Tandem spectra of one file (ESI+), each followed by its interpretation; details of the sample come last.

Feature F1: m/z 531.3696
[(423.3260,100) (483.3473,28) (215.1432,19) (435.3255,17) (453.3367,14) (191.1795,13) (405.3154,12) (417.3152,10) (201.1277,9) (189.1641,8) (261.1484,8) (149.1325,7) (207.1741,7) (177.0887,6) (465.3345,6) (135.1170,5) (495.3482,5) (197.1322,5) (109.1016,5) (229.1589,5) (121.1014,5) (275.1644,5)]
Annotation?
C32H51O6+; most likely C32H50O6 as [M+H]+. No structure assigned. Class: Prenol lipids. Elutes at 5.4 min.
Peak formulas, by exact mass: 109.1016 = C8H13+; 135.1170 = C10H15+; 191.1795 = C14H23+; 197.1322 = C15H17+; 201.1277 = C14H17O+; 207.1741 = C14H23O+; 215.1432 = C15H19O+; 229.1589 = C16H21O+; 261.1484 = C16H21O3+; 275.1644 = C17H23O3+; 405.3154 = C29H41O+; 417.3152 = C30H41O+; 423.3260 = C29H43O2+; 435.3255 = C30H43O2+; 453.3367 = C30H45O3+; 465.3345 = C31H45O3+; 483.3473 = C31H47O4+; 495.3482 = C32H47O4+

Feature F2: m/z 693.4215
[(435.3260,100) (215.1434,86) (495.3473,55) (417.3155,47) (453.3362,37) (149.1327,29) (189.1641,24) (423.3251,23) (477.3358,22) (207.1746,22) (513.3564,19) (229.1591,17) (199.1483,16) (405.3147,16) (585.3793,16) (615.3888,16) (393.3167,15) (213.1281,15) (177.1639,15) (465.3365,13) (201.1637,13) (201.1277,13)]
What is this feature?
C38H61O11+; most likely C38H60O11 as [M+H]+. No structure assigned. Elutes at 5.5 min.
Peak formulas, by exact mass: 177.1639 = C13H21+; 199.1483 = C15H19+; 201.1277 = C14H17O+; 207.1746 = C14H23O+; 213.1281 = C15H17O+; 215.1434 = C15H19O+; 229.1591 = C16H21O+; 393.3167 = C28H41O+; 405.3147 = C29H41O+; 423.3251 = C29H43O2+; 435.3260 = C30H43O2+; 453.3362 = C30H45O3+; 465.3365 = C31H45O3+; 495.3473 = C32H47O4+; 513.3564 = C32H49O5+; 585.3793 = C35H53O7+; 615.3888 = C36H55O8+

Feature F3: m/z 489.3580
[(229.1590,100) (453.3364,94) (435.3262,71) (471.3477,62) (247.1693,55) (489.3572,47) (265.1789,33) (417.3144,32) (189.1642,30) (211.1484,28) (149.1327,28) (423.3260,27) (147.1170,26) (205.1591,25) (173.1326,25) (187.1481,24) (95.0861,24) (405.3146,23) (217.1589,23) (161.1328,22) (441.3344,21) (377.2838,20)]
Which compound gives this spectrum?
Tentatively Gymnemagenin, CC1(C)CC2C3=CCC4C5(C)CCC(O)C(C)(CO)C5CCC4(C)C3(C)CC(O)C2(CO)C(O)C1O or a related isomer (C30H50O6, [M+H-H2O]+). Elutes at 5.5 min.
Candidates, with the chance of each: 32% Gymnemagenin, CC1(C)CC2C3=CCC4C5(C)CCC(O)C(C)(CO)C5CCC4(C)C3(C)CC(O)C2(CO)C(O)C1O as [M+H-H2O]+; 5% Aescigenin, CC1(C)CC2C3=CCC4C5(C)CCC(O)C(C)(CO)C5CCC4(C)C3(C)CC3OC1C(O)C32CO as [M+H]+; 4% CC1(C)CC2C3=CCC4C5(C)CCC(O)C(C)(CO)C5CCC4(C)C3(C)C=CC2(CO)C(O)C1O as [M+H]+; 3% CC12CCC3(C)C(=CCC4C5(C)CCC(O)C(C)(CO)C5CCC43C)C1CC(CO)(CO)CC2=O as [M+H]+; 56% something else
Peak formulas, by exact mass: 95.0861 = C7H11+; 211.1484 = C16H19+; 217.1589 = C15H21O+; 229.1590 = C16H21O+; 247.1693 = C16H23O2+; 265.1789 = C16H25O3+; 377.2838 = C27H37O+; 405.3146 = C29H41O+; 417.3144 = C30H41O+; 423.3260 = C29H43O2+; 435.3262 = C30H43O2+; 453.3364 = C30H45O3+; 471.3477 = C30H47O4+; 489.3572 = precursor

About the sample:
Organism or sample type: Jeffersonia diphylla
Instrument: Orbitrap Fusion
Study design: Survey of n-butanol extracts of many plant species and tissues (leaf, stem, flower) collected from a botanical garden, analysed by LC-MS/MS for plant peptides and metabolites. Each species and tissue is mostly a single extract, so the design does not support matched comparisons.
Setting: botanical garden, adult live plants
Material: leaf
Dataset: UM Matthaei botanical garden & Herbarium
